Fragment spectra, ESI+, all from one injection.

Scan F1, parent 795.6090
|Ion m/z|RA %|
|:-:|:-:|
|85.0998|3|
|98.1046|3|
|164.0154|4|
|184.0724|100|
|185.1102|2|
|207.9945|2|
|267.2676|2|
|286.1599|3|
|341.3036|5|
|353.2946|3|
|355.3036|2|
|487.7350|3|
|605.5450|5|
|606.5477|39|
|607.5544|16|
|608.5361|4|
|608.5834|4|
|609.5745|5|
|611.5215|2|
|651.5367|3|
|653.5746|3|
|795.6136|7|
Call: A weak lead: PC O-38:5, C46H84NO7P, [M+H]+. The selected precursor is its M+1 isotope peak. RT 442 s.

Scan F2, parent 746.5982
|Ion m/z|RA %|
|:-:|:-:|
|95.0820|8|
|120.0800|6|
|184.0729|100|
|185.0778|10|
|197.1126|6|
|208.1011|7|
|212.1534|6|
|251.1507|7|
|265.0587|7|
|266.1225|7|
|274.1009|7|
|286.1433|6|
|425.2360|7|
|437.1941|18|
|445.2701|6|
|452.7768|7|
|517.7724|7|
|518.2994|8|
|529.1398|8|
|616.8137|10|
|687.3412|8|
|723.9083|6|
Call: Low-mass fragments fit 120.0800 C8H10N+. RT 360 s.

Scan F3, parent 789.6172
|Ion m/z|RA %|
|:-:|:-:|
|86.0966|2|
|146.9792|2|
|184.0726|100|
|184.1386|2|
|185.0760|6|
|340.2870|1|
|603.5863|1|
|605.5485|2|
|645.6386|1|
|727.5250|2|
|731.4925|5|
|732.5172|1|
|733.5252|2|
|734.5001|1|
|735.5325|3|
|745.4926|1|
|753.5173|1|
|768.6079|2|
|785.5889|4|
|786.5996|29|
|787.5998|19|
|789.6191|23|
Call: Probably PC 36:1, C44H86NO8P, as [M+H]+. The selected precursor is its M+1 isotope peak. RT 775 s.

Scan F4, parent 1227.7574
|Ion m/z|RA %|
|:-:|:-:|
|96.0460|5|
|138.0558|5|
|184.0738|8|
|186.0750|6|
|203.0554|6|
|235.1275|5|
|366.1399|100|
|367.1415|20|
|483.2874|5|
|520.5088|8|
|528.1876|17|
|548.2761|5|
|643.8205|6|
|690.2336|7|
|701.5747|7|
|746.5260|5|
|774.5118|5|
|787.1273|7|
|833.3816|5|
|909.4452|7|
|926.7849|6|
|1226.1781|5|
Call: Tentative composition C60H111N2O23+. Class: Sphingolipids. RT 396 s.
Structure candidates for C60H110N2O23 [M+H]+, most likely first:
- Gb4Cer d18:1/16:0, CCCCCCCCCCCCCC=CC(O)C(COC1OC(CO)C(OC2OC(CO)C(OC3OC(CO)C(O)C(OC4OC(CO)C(O)C(O)C4NC(C)=O)C3O)C(O)C2O)C(O)C1O)NC(=O)CCCCCCCCCCCCCCC (0.15)
- GA1 d18:1/16:0, CCCCCCCCCCCCCC=CC(O)C(COC1OC(CO)C(OC2OC(CO)C(OC3OC(CO)C(O)C(OC4OC(CO)C(O)C(O)C4O)C3NC(C)=O)C(O)C2O)C(O)C1O)NC(=O)CCCCCCCCCCCCCCC (0.08)
- GA1 d20:0/14:1, CCCCC=CCCCCCCCC(=O)NC(COC1OC(CO)C(OC2OC(CO)C(OC3OC(CO)C(O)C(OC4OC(CO)C(O)C(O)C4O)C3NC(C)=O)C(O)C2O)C(O)C1O)C(O)CCCCCCCCCCCCCCCCC (0.06)
- GA1 d18:0/28:5, CCCCCCC=CCCCCCCCC(=O)NC(COC1OC(CO)C(OC2OC(CO)C(OC3OC(CO)C(O)C(OC4OC(CO)C(O)C(O)C4O)C3NC(C)=O)C(O)C2O)C(O)C1O)C(O)CCCCCCCCCCCCCCC (0.06)
- GA1 d18:0/32:6, CCCCCCCCCC=CCCCCC(=O)NC(COC1OC(CO)C(OC2OC(CO)C(OC3OC(CO)C(O)C(OC4OC(CO)C(O)C(O)C4O)C3NC(C)=O)C(O)C2O)C(O)C1O)C(O)CCCCCCCCCCCCCCC (0.04)
- other (0.61)
Annotated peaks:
- 909.4452 C39H73O23+
- 235.1275 C9H19N2O5+
- 186.0750 C8H12NO4+

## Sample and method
Source: Homo sapiens
Mass spectrometer: maXis
Clinical group: cystic fibrosis
Material: sputum
Extract: ethyl acetate and methanol
Method: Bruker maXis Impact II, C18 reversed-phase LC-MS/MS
Data set: Longitudinal CF Sputum Samples
Keywords: Cystic Fibrosis
